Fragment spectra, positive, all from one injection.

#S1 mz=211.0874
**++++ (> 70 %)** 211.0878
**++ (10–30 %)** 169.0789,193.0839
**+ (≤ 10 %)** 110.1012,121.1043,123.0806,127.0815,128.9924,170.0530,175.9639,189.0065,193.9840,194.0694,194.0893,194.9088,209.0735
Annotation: Composition C13H11N2O+; not identified further. This scan alone may not settle the call. It comes off at 4.5 min.

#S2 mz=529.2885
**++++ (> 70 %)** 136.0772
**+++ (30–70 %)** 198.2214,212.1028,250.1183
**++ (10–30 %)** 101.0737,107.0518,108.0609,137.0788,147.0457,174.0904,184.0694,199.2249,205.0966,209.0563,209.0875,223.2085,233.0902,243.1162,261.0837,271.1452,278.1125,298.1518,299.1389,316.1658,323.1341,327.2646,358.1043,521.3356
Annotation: By mass alone: 136.0772 C8H10NO+. No confident formula. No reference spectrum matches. It comes off at 4.8 min.

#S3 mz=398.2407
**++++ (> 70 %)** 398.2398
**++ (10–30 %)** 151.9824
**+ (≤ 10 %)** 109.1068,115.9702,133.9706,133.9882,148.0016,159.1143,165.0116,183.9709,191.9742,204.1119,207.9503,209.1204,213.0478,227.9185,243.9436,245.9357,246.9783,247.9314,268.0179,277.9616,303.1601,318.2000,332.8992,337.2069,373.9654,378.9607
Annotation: Composition C21H33N3NaO3+; not identified further. Another ion of the same compound would help confirm this. It comes off at 5.2 min.

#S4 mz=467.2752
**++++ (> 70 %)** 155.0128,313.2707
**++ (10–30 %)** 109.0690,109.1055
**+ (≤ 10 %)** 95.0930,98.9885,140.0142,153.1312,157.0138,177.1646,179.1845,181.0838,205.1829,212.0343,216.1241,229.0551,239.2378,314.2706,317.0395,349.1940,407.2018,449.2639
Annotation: Ion formula probably C22H44O8P+. Another ion of the same compound would help confirm this. It comes off at 6.1 min.

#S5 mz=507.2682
**++++ (> 70 %)** 195.0030 [C3H9NaO6P+],313.2727 [C19H37O3+]
**+++ (30–70 %)** 507.2657 [C22H45NaO9P+ (precursor)]
**++ (10–30 %)** 176.9930 [C3H7NaO5P+],269.0424
**+ (≤ 10 %)** 95.0924,115.0379,123.1207,213.0196,230.8807,239.2365,251.0284,270.0418,314.2189,314.2771,337.2450,353.1635,353.2698,400.3752,415.2180,416.0269,433.2232,434.2410,489.2650
Annotation: Probably LPG 16:0, C22H45O9P, as [M+Na]+. Confidence 0.89. It comes off at 6.1 min.

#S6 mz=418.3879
**++++ (> 70 %)** 356.3513 [C22H46NO2+],418.3877 [C24H52NO4+ (precursor)]
**++ (10–30 %)** 132.1038,146.1200,357.3530
**+ (≤ 10 %)** 147.1209,268.2990 [C18H38N+],294.3075,312.3279 [C20H42NO+],357.3045,358.3592
Annotation: Tentatively CCCCCCCCCCCCCCCCN(CCOCCO)CCOCCO or a related isomer (C24H51NO4, [M+H]+). Class: Organonitrogen compounds. Confidence 0.68. It comes off at 6.1 min.
Structure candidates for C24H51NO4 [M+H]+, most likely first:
- CCCCCCCCCCCCCCCCN(CCOCCO)CCOCCO 68%
- something else 32%

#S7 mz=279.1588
**++++ (> 70 %)** 149.0247 [C8H5O3+]
**++ (10–30 %)** 121.0314,150.0258
**+ (≤ 10 %)** 97.9851,138.9287,145.0984,148.9854,150.0026,167.0380,180.1051,185.0497,226.0865,252.8882
Annotation: Ion C16H23O4+, likely [M+H]+ of C16H22O4; structure open. This scan alone may not settle the call. Confidence 0.79. It comes off at 6.4 min.
Structure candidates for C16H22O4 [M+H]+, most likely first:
- Dibutyl phthalate, CCCCOC(=O)c1ccccc1C(=O)OCCCC 7%
- 2-O-butan-2-yl 1-O-butyl benzene-1,2-dicarboxylate, CCCCOC(=O)c1ccccc1C(=O)OC(C)CC 4%
- Diisobutyl phthalate, CC(C)COC(=O)c1ccccc1C(=O)OCC(C)C 3%
- Octyl hydrogen phthalate, CCCCCCCCOC(=O)c1ccccc1C(=O)O 3%
- something else 83%

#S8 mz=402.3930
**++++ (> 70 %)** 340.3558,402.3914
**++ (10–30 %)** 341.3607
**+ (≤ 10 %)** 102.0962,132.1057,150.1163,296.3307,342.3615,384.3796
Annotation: Ranked ion formulas (unconfirmed): C24H52NO3+ 0.35. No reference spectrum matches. It comes off at 6.7 min.

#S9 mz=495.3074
**++++ (> 70 %)** 155.0127
**+++ (30–70 %)** 341.3055 [C21H41O3+]
**++ (10–30 %)** 98.9887,342.3095,370.2172
**+ (≤ 10 %)** 123.1170 [C9H15+],125.0967 [C8H13O+],137.0053,156.0175,156.0813,160.9938,173.1508,216.0224,227.0670 [C7H16O6P+],230.0152,323.1548,341.2136
Annotation: Ion formula probably C24H48O8P+. Confidence 0.89. It comes off at 6.8 min.

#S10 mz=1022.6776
**++++ (> 70 %)** 699.4619,1022.6733 [C52H92N7O13+ (precursor)]
**+++ (30–70 %)** 199.1803 [C11H23N2O+],227.1729,229.1228 [C15H17O2+],324.2149,342.2056,360.2082,437.2943,441.2685,455.2885,568.3904,586.3892,685.4503,700.4599
**++ (10–30 %)** 201.1226,245.1850,328.1803,338.2366,356.2413,409.2773,456.2922,469.3228,550.3756,564.4001,582.4084,681.4819,686.4474
Annotation: Likely Surfactin B, CC(C)CCCCCCCCC1CC(=O)NC(CCC(=O)O)C(=O)NC(CC(C)C)C(=O)NC(CC(C)C)C(=O)NC(C(C)C)C(=O)NC(CC(=O)O)C(=O)NC(CC(C)C)C(=O)NC(CC(C)C)C(=O)O1 or a close isomer (C52H91N7O13, [M+H]+). Class: Peptidomimetics. Confidence 0.89. It comes off at 7.6 min.
Structure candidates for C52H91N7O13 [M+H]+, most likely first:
- Surfactin B, CC(C)CCCCCCCCC1CC(=O)NC(CCC(=O)O)C(=O)NC(CC(C)C)C(=O)NC(CC(C)C)C(=O)NC(C(C)C)C(=O)NC(CC(=O)O)C(=O)NC(CC(C)C)C(=O)NC(CC(C)C)C(=O)O1 8%
- CCC(C)C1NC(=O)C(CC(C)C)NC(=O)C(CC(=O)O)NC(=O)C(C(C)C)NC(=O)C(CC(C)C)NC(=O)C(CC(C)C)NC(=O)C(CCC(=O)O)NC(=O)CC(CCCCCCCCC(C)C)OC1=O 7%
- CCC(C)CCCCCCCC1CC(=O)NC(CCC(=O)O)C(=O)NC(CC(C)C)C(=O)NC(CC(C)C)C(=O)NC(C(C)C)C(=O)NC(CC(=O)O)C(=O)NC(CC(C)C)C(=O)NC(CC(C)C)C(=O)O1 5%
- something else 80%

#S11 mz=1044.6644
**++++ (> 70 %)** 1044.6589 [C52H91N7NaO13+ (precursor)]
**+ (≤ 10 %)** 209.0725 [C13H9N2O+],256.8863,304.9914,305.1508,340.9137,341.2615,359.8250,407.0347,463.2666,572.6466,693.5870,703.4396,722.4700,754.3375,800.4977,931.5716,943.3770,977.6208,1026.7482
Annotation: Tentatively Surfactin B, CC(C)CCCCCCCCC1CC(=O)NC(CCC(=O)O)C(=O)NC(CC(C)C)C(=O)NC(CC(C)C)C(=O)NC(C(C)C)C(=O)NC(CC(=O)O)C(=O)NC(CC(C)C)C(=O)NC(CC(C)C)C(=O)O1 or a related isomer (C52H91N7O13, [M+Na]+). This scan alone may not settle the call. Confidence 0.52. It comes off at 7.6 min.
Structure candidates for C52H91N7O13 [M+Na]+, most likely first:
- Surfactin B, CC(C)CCCCCCCCC1CC(=O)NC(CCC(=O)O)C(=O)NC(CC(C)C)C(=O)NC(CC(C)C)C(=O)NC(C(C)C)C(=O)NC(CC(=O)O)C(=O)NC(CC(C)C)C(=O)NC(CC(C)C)C(=O)O1 52%
- Surfactin, CCCCCCCCCCCC1CC(=O)NC(CCC(=O)O)C(=O)NC(CC(C)C)C(=O)NC(CC(C)C)C(=O)NC(C(C)C)C(=O)NC(CC(=O)O)C(=O)NC(CC(C)C)C(=O)NC(CC(C)C)C(=O)O1 17%
- something else 31%

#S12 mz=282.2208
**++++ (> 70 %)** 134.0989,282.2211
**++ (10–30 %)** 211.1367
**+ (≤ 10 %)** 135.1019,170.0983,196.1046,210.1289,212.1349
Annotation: Composition C20H28N+; not identified further. This scan alone may not settle the call. It comes off at 7.6 min.

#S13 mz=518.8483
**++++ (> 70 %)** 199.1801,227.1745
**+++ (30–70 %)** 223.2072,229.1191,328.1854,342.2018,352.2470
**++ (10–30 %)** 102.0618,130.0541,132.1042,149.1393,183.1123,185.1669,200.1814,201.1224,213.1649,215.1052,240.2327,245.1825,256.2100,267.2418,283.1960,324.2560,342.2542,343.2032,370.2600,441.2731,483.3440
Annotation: By mass alone: 149.1393 C5H17N4O+. No confident formula. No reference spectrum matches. It comes off at 7.8 min.

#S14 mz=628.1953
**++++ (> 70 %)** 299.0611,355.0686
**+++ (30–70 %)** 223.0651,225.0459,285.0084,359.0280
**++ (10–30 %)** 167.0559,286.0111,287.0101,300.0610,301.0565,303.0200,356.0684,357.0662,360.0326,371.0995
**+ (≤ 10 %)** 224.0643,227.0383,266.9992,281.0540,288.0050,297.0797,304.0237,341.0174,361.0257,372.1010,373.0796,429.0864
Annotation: Likely siloxane background ion. Confidence 0.95. It comes off at 8.2 min.

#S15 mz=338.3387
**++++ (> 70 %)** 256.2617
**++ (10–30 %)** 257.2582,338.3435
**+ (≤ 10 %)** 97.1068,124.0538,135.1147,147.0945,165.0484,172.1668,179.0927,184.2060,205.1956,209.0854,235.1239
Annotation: Composition C22H44NO+; not identified further. This scan alone may not settle the call. It comes off at 8.3 min.

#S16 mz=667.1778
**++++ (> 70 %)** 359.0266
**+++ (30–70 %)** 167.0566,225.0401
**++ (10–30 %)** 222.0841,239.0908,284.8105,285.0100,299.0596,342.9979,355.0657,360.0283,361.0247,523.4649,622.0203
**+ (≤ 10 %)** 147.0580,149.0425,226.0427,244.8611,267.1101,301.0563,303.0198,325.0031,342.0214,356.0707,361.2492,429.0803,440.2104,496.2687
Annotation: Likely siloxane background ion. Confidence 0.95. It comes off at 8.7 min.

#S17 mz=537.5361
**++++ (> 70 %)** 282.2785 [C18H36NO+]
**++ (10–30 %)** 281.2917,283.2848,299.3035,363.7958,381.8130
**+ (≤ 10 %)** 101.0646,121.1033,137.0983,163.1169,167.0446,180.0731,253.0349,302.2942,309.0556,309.0991,310.1081,318.7921,326.8170,327.1191,336.7956,343.8124,365.1604,408.7792,426.7954,444.8066,479.2364,500.2748
Annotation: Ion formula probably C34H69N2O2+. Confidence 0.58. It comes off at 9.3 min.
Structure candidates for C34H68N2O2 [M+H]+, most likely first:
- N-[2-(hexadecanoylamino)ethyl]hexadecanamide, CCCCCCCCCCCCCCCC(=O)NCCNC(=O)CCCCCCCCCCCCCCC 38%
- something else 62%

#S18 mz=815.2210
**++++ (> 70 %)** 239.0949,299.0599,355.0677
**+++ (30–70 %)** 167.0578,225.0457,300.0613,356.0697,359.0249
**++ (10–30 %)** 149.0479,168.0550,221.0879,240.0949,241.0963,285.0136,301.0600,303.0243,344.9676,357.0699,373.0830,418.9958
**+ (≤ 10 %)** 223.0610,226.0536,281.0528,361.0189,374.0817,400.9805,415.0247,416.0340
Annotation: Likely siloxane background ion. Confidence 0.95. It comes off at 9.4 min.

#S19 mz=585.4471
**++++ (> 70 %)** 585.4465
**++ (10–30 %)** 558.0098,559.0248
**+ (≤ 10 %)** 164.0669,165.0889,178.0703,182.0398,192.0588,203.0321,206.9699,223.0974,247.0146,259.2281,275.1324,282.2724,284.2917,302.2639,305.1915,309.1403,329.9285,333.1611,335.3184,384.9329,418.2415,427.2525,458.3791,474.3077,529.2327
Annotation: Composition C35H62NaO5+; not identified further. Another ion of the same compound would help confirm this. It comes off at 9.7 min.

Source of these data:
Sample origin: Bacillus subtilis
Instrument: maXis
Study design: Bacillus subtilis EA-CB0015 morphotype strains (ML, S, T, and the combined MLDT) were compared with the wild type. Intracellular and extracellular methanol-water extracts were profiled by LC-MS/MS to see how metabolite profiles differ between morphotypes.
Strain: EA-CB0015
Genotype: morphotype ML
Project: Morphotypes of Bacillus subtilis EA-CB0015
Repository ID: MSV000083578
